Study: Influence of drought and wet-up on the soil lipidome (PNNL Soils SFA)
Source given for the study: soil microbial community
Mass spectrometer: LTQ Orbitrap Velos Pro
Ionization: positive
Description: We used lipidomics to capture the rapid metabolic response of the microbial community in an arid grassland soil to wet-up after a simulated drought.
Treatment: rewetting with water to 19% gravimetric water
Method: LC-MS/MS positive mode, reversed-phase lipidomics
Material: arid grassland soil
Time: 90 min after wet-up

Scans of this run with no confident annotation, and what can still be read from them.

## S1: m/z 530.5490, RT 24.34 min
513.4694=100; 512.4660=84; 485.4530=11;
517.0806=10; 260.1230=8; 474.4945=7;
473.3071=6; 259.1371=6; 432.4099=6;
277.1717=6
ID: Ion formula probably C33H72NO3+. Another ion of the same compound would help confirm this.

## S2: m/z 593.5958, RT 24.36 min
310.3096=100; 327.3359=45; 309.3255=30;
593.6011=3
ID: Likely CCCCCCCCCCCCCCCCCC(=O)NCCNC(=O)CCCCCCCCCCCCCCCCC or a close isomer (C38H76N2O2, [M+H]+). Class: Fatty Acyls. Confidence 0.75.
Structure candidates for C38H76N2O2 [M+H]+, most likely first: CCCCCCCCCCCCCCCCCC(=O)NCCNC(=O)CCCCCCCCCCCCCCCCC: 0.75; other: 0.25

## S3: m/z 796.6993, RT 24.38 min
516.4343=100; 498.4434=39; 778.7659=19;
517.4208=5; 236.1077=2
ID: The ion is C48H94NO7+. A better scan would help confirm this.

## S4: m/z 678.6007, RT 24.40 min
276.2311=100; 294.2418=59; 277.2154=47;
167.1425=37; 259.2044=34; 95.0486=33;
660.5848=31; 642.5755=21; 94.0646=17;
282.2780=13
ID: C42H80NO5+; most likely C42H79NO5 as [M+H]+. No structure assigned. Confidence 0.77.

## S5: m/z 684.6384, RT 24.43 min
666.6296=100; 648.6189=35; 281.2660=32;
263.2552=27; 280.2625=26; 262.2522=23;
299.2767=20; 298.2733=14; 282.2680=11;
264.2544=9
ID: Neutral losses: H2O to 666.6296, 2 H2O to 648.6189. Ion formula probably C42H84NO5+. What was isolated is the M+2 isotope of that ion.

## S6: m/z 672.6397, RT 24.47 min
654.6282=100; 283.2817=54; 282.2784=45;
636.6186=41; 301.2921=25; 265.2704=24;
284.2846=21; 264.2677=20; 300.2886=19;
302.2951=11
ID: Neutral losses: H2O to 654.6282, 2 H2O to 636.6186. Ion formula probably C41H84NO5+. What was isolated is the M+2 isotope of that ion.

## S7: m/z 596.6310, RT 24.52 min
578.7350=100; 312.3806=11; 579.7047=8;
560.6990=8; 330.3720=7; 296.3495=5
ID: Reads as inorganic or metal-containing ion. A better scan would help confirm this. Confidence 0.78.

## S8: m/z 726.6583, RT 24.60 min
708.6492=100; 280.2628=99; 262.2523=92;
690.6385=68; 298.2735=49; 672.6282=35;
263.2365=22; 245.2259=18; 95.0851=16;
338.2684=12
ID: Neutral losses: H2O to 708.6492, 2 H2O to 690.6385, 3 H2O to 672.6282. Tentatively the lipid Cer 44:1;O5 (C44H87NO6, [M+H]+). Confidence 0.69.

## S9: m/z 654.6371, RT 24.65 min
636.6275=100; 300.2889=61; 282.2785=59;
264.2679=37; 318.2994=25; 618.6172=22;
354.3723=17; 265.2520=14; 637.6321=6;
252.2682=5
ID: Neutral losses: H2O to 636.6275, 2 H2O to 618.6172. Likely the lipid Cer 41:0;O3 (C41H83NO4, [M+H]+). Confidence 0.78.

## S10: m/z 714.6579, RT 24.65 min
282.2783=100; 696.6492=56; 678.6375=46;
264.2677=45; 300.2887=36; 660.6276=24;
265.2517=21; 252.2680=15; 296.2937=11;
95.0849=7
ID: Neutral losses: H2O to 696.6492, 2 H2O to 678.6375, 3 H2O to 660.6276. Tentatively the lipid Cer 43:0;O5 (C43H87NO6, [M+H]+). Confidence 0.59.

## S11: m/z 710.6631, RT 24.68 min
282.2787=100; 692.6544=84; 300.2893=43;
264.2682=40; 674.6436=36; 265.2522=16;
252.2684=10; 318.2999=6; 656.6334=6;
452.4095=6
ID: Neutral losses: H2O to 692.6544, 2 H2O to 674.6436. Tentatively the lipid Cer 44:1;O4 (C44H87NO5, [M+H]+). Confidence 0.58.

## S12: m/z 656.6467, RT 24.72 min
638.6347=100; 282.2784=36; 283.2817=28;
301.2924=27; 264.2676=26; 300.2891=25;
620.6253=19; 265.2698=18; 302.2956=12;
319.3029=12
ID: Neutral losses: H2O to 638.6347, 2 H2O to 620.6253.

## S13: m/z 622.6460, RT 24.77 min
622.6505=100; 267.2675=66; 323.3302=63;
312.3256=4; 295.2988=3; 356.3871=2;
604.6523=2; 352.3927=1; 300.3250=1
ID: Ion formula probably C41H84NO2+. Confidence 0.86.

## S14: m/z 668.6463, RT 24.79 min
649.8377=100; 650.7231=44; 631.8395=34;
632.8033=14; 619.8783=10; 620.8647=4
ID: Reads as inorganic or metal-containing ion. Confidence 0.65.

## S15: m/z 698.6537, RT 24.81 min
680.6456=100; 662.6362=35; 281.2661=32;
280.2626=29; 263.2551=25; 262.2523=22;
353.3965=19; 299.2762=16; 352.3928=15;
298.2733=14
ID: Ion formula probably C43H86NO5+. What was isolated is the M+2 isotope of that ion.
